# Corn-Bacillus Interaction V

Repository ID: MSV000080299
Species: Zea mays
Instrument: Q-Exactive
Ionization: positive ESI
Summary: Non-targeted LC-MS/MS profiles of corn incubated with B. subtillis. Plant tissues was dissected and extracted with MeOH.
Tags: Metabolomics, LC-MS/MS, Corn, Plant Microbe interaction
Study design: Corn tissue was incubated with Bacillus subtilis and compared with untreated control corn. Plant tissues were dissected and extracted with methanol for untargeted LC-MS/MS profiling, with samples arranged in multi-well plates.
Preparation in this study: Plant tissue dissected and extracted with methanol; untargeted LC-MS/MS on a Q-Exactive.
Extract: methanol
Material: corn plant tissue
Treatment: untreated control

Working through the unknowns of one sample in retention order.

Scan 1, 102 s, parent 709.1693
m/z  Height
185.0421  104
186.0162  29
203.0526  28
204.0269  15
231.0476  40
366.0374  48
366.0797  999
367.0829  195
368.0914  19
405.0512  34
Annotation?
Best ion formula, uncertain: C28H34N2NaO18+. (p = 0.80).
Annotated peaks: 366.0797 C14H17NNaO9+; 185.0421 C6H10NaO5+

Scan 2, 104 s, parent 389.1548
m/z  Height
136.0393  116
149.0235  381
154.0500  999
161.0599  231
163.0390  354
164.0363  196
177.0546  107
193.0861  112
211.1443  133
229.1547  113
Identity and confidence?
Fragments with one fitting formula: 154.0500 C7H8NO3+. Candidate ion formulas, none certain: C16H25N2O9+, score 0.31. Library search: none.

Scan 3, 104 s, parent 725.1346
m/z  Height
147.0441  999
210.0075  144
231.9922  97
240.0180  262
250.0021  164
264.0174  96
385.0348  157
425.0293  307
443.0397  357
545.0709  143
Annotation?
Neutral losses: C6H12O6 to 545.0709. No confident formula. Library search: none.

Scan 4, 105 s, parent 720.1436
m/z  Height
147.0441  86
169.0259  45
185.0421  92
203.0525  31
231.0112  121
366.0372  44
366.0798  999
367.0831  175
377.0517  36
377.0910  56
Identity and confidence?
No confident formula. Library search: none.

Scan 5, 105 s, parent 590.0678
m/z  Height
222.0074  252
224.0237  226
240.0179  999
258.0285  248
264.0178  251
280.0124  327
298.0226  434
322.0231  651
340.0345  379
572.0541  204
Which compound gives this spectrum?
Candidate ion formulas, none certain: C18H26NO17P2+, score 0.58; C23H22NNaO14P+, score 0.11. Under C18H26NO17P2+: peaks explained: 572.0541 C18H24NO16P2+, 322.0231 C10H14NO7P2+, 298.0226 C8H14NO7P2+, 280.0124 C8H12NO6P2+, 264.0178 C8H12NO5P2+, 258.0285 C6H14NO6P2+, 240.0179 C6H12NO5P2+, 224.0237 C6H12NO4P2+, 222.0074 C6H10NO4P2+. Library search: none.

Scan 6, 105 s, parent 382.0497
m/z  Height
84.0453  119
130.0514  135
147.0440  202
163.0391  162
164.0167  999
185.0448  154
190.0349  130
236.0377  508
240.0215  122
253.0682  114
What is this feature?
Candidate ion formulas, none certain: C18H12N3O5S+, score 0.53. The first would be C18H11N3O5S as [M+H]+. Under C18H12N3O5S+: main product ions: 164.0167 C8H6NOS+, 163.0391 C9H7O3+, 147.0440 C9H7O2+. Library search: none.

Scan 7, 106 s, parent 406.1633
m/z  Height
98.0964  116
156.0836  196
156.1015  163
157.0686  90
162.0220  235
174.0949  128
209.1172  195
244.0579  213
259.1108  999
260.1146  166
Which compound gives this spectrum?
Likely formula C16H27N3O7S ([M+H]+, ion C16H28N3O7S+). This scan alone may not settle the call. (p = 0.85).
Annotated peaks: 259.1108 C11H19N2O3S+; 244.0579 C10H12O7+•; 209.1172 C12H17O3+; 174.0949 C8H16NOS+; 162.0220 C5H8NO3S+; 157.0686 C8H13OS+; 156.1015 C8H14NO2+; 156.0836 C8H14NS+; 98.0964 C6H12N+
Candidates for C16H27N3O7S [M+H]+, with the chance of each: CCCC(CC=O)SCC(NC(=O)CCC(N)C(=O)O)C(=O)NCC(=O)O, p=30%; other, p=70%

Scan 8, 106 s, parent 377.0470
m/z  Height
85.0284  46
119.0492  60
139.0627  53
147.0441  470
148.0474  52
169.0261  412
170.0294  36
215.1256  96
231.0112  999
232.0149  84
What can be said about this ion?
Tentatively O=C(O)CC(O)(C(=O)O)C(OC(=O)C=Cc1ccc(O)cc1)C(=O)O (C15H14O10, [M+Na]+). (p = 0.60).
Annotated peaks: 231.0112 C6H8NaO8+; 169.0261 C9H6NaO2+; 147.0441 C9H7O2+; 119.0492 C8H7O+; 85.0284 C4H5O2+
Candidates for C15H14O10 [M+Na]+, with the chance of each: O=C(O)CC(O)(C(=O)O)C(OC(=O)C=Cc1ccc(O)cc1)C(=O)O, p=60%; other, p=40%
